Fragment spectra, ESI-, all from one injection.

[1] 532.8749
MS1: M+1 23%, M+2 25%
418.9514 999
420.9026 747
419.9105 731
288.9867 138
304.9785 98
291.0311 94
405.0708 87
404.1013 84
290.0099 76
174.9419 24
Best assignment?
Likely inorganic or metal-containing ion. Retention time: 599 s. Energy setting: 35.

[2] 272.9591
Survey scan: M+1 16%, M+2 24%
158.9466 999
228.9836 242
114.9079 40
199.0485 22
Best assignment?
Likely inorganic or metal-containing ion. Retention time: 582 s. Energy setting: 35.

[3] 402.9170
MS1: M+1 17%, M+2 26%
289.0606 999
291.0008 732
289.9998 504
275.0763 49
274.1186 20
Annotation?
Likely inorganic or metal-containing ion. A better scan would help confirm this. Retention time: 587 s. Energy setting: 35.

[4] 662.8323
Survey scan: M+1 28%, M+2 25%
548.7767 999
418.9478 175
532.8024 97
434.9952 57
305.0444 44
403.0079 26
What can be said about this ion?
Likely inorganic or metal-containing ion. Retention time: 595 s. Energy setting: 35.

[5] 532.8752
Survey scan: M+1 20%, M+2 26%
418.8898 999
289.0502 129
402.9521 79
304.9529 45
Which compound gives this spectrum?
Likely inorganic or metal-containing ion. Retention time: 586 s. Energy setting: 35.

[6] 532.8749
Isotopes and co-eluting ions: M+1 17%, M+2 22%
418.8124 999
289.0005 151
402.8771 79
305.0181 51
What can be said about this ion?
Likely inorganic or metal-containing ion. Retention time: 583 s. Energy setting: 35.

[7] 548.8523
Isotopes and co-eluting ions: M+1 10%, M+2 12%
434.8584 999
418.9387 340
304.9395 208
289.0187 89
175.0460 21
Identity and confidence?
Likely inorganic or metal-containing ion. Retention time: 598 s. Energy setting: 35.

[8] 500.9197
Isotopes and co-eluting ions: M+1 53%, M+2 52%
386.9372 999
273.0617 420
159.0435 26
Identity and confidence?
Likely inorganic or metal-containing ion. A better scan would help confirm this. Retention time: 593 s. Energy setting: 35.

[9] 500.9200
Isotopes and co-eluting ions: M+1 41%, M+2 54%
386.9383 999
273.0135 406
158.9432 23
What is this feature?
Likely inorganic or metal-containing ion. A better scan would help confirm this. Retention time: 596 s. Energy setting: 35.

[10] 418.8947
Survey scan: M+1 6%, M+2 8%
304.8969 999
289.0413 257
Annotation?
Likely inorganic or metal-containing ion. Retention time: 586 s. Energy setting: 35.

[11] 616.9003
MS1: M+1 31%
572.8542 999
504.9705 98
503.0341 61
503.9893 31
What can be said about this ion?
Likely inorganic or metal-containing ion. Retention time: 599 s. Energy setting: 35.

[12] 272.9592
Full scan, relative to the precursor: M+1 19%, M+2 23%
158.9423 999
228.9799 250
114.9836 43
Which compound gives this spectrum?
Likely inorganic or metal-containing ion. Retention time: 580 s. Energy setting: 35.

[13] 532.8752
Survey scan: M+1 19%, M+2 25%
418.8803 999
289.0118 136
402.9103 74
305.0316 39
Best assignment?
Likely inorganic or metal-containing ion. A better scan would help confirm this. Retention time: 585 s. Energy setting: 35.

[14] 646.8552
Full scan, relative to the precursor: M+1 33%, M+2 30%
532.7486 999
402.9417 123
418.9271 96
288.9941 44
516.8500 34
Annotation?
Likely inorganic or metal-containing ion. Retention time: 585 s. Energy setting: 35.

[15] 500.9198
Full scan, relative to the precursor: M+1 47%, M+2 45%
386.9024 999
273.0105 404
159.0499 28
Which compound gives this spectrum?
Likely inorganic or metal-containing ion. A better scan would help confirm this. Retention time: 594 s. Energy setting: 35.

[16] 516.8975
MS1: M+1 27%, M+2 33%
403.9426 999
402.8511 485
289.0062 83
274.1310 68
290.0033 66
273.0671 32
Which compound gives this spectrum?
Likely inorganic or metal-containing ion. A better scan would help confirm this. Retention time: 592 s. Energy setting: 35.

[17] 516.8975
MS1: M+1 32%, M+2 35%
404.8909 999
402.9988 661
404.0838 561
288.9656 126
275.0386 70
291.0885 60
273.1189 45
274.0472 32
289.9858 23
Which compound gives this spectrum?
Likely inorganic or metal-containing ion. A better scan would help confirm this. Retention time: 591 s. Energy setting: 35.

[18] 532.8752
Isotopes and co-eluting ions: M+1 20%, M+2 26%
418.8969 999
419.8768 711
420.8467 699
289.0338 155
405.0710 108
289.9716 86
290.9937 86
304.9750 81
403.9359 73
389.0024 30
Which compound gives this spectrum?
Likely inorganic or metal-containing ion. Retention time: 587 s. Energy setting: 35.

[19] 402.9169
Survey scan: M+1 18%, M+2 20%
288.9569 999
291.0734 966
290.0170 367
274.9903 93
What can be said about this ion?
Likely inorganic or metal-containing ion. A better scan would help confirm this. Retention time: 597 s. Energy setting: 35.

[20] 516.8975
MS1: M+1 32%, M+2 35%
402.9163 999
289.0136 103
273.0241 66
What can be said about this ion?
Likely inorganic or metal-containing ion. A better scan would help confirm this. Retention time: 590 s. Energy setting: 35.

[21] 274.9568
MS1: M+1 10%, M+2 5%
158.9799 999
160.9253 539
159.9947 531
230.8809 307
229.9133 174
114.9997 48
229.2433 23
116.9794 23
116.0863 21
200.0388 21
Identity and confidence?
Likely inorganic or metal-containing ion. Retention time: 596 s. Energy setting: 35.

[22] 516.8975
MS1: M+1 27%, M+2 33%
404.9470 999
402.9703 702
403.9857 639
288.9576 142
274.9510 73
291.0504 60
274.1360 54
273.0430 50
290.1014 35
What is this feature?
Likely inorganic or metal-containing ion. Retention time: 593 s. Energy setting: 35.

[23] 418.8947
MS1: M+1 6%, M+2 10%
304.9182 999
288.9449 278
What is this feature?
Likely inorganic or metal-containing ion. A better scan would help confirm this. Retention time: 588 s. Energy setting: 35.

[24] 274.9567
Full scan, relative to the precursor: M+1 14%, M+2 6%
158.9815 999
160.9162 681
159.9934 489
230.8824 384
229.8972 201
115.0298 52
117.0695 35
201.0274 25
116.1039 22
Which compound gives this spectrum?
Likely inorganic or metal-containing ion. Retention time: 592 s. Energy setting: 35.

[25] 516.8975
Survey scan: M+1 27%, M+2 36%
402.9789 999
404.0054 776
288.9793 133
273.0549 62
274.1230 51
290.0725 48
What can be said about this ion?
Likely inorganic or metal-containing ion. A better scan would help confirm this. Retention time: 589 s. Energy setting: 35.

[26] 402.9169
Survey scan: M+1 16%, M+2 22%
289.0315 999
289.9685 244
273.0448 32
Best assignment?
Likely inorganic or metal-containing ion. A better scan would help confirm this. Retention time: 595 s. Energy setting: 35.

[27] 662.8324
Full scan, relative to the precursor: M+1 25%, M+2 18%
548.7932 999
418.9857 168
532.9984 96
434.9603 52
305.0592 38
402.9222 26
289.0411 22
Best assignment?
Likely inorganic or metal-containing ion. Retention time: 596 s. Energy setting: 35.

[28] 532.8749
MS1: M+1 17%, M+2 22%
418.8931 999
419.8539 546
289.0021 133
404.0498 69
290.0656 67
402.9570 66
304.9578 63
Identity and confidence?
Likely inorganic or metal-containing ion. A better scan would help confirm this. Retention time: 583 s. Energy setting: 35.

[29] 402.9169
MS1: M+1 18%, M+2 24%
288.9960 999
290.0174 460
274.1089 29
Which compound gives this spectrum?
Likely inorganic or metal-containing ion. A better scan would help confirm this. Retention time: 598 s. Energy setting: 35.

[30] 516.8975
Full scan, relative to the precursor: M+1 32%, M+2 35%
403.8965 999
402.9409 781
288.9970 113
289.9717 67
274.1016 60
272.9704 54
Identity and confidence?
Likely inorganic or metal-containing ion. A better scan would help confirm this. Retention time: 591 s. Energy setting: 35.

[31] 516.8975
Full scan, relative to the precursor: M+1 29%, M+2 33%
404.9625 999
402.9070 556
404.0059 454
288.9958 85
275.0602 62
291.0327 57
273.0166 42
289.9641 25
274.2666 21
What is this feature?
Likely inorganic or metal-containing ion. A better scan would help confirm this. Retention time: 594 s. Energy setting: 35.

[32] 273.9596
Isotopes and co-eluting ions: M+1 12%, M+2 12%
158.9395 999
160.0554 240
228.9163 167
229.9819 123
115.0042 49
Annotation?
Likely inorganic or metal-containing ion. Retention time: 601 s. Energy setting: 35.

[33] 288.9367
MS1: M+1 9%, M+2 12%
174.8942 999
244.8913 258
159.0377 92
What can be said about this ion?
Likely inorganic or metal-containing ion. A better scan would help confirm this. Retention time: 581 s. Energy setting: 35.

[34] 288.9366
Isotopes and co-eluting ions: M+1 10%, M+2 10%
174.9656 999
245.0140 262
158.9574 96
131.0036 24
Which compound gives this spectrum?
Likely inorganic or metal-containing ion. Retention time: 584 s. Energy setting: 35.

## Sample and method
Listed for the study as a whole: Petroselinum crispum, blank sample
Mass spectrometer: LTQ-FT (Thermo Fisher Scientific)
Run details: treatment: greenhouse grown, 34S labeled; organism: Petroselinum crispum; tissue: shoot; cultivar: Paramount
Data set: LC-MS analysis of parsley
Accession: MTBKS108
